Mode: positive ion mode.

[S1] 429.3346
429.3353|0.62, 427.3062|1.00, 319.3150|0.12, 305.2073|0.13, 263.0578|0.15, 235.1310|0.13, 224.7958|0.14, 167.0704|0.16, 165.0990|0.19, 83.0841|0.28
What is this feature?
Not annotated. Elutes at 527 s.

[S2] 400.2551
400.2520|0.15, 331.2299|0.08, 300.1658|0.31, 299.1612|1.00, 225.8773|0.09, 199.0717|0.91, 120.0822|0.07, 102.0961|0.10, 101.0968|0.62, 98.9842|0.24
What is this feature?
[M+H]+ of C18H39O7P, probably Tri(butoxyethyl)phosphate, CCCCOCCOP(=O)(OCCOCCCC)OCCOCCCC. Class: Organic phosphoric acids and derivatives. What was isolated is the M+1 isotope of that ion. Elutes at 540 s.

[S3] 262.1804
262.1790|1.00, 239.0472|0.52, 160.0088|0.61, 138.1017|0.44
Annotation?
Ion formula probably C16H24NO2+. Elutes at 575 s.

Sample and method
Organism or sample type: Homo sapiens
MS platform: maXis impact HD
Extract: 90% ethanol-water
Method: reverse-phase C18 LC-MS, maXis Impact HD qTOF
Material: stool (fecal swab)
Dataset: American Gut Phase 1 - Metabolomics
